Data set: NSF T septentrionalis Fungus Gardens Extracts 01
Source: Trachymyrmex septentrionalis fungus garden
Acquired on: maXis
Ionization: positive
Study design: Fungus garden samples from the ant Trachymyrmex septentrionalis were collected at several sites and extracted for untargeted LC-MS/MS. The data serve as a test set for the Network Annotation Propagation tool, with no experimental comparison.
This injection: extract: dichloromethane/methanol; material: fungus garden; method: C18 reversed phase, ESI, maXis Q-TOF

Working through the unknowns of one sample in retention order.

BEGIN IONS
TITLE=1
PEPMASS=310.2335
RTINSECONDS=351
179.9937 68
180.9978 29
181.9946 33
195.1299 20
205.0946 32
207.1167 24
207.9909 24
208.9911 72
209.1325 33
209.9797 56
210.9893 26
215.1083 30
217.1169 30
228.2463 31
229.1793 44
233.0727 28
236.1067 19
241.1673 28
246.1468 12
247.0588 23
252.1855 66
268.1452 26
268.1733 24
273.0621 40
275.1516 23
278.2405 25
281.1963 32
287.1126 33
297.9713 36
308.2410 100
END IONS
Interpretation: Tentative composition C16H33NNaO3+. This ion alone may not settle the call. Much of the strong signal is not assigned to this ion.

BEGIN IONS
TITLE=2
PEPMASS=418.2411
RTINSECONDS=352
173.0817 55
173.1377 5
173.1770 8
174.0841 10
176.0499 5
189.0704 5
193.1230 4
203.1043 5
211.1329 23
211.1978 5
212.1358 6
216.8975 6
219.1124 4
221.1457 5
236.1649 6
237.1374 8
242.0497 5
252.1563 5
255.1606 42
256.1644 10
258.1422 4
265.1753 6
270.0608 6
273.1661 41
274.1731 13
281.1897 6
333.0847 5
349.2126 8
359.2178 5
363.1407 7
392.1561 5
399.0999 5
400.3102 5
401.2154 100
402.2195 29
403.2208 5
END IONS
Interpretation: Tentative composition C20H36NO8+. A better scan would help confirm this.
Peak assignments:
189.0704 C15H9+
193.1230 C12H17O2+
211.1329 C12H19O3+
236.1649 C14H22NO2+
255.1606 C17H21NO+•
401.2154 C20H33O8+ (loss of NH3)

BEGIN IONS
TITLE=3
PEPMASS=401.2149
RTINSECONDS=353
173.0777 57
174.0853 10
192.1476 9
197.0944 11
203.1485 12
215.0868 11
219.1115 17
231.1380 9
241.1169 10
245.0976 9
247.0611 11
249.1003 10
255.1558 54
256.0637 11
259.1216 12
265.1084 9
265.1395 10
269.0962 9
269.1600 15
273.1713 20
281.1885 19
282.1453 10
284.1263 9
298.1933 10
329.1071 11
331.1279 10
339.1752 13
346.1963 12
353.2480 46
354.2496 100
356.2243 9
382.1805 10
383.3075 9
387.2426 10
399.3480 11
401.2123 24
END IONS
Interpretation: Tentative composition C20H33O8+. A better scan would help confirm this. Much of the strong signal is not assigned to this ion.

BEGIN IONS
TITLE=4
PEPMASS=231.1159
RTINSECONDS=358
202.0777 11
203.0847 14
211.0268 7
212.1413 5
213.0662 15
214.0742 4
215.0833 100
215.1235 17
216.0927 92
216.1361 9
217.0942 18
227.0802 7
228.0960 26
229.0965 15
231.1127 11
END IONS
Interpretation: Tentative composition C18H15+. The call may need more than this one scan. Much of the strong signal is not assigned to this ion.

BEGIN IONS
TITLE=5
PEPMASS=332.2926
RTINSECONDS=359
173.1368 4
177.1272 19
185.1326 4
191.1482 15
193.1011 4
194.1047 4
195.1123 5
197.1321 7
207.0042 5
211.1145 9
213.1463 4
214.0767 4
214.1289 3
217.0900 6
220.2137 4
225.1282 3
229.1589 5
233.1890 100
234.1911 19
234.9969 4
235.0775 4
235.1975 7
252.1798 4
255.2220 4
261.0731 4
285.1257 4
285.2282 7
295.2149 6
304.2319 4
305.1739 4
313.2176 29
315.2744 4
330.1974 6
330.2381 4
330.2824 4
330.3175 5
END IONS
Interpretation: Tentative composition C22H38NO+. A better scan would help confirm this.
Peak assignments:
177.1272 C12H17O+
233.1890 C16H25O+ (loss of C6H13N)

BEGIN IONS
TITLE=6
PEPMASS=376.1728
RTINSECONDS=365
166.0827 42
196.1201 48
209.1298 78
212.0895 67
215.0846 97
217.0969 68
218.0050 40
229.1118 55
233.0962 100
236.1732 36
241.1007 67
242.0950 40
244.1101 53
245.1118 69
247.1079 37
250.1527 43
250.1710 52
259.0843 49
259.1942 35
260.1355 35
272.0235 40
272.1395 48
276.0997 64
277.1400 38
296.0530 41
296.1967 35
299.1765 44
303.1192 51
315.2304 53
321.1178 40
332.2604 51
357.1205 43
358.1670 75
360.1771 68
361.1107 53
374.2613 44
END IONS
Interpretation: Tentative composition C18H27NNaO6+.

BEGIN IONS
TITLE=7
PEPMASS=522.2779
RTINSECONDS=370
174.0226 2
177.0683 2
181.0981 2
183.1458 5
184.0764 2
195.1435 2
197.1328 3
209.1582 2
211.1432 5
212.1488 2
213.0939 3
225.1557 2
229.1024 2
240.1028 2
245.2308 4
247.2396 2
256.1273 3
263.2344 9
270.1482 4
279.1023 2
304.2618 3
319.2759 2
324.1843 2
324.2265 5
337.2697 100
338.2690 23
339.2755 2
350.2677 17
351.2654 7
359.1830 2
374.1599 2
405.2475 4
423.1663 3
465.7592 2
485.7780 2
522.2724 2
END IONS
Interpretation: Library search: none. Formula candidates: C24H41N3NaO8+ (84% of fragment height).

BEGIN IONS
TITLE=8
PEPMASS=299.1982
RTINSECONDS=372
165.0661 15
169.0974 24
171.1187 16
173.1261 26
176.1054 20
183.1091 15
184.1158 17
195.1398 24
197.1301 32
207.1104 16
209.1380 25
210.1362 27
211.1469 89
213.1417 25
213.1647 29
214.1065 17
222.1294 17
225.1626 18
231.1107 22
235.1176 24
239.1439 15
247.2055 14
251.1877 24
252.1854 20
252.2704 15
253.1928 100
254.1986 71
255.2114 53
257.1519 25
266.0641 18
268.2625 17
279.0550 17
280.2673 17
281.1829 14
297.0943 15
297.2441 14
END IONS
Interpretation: Tentative composition C18H28NaO2+.
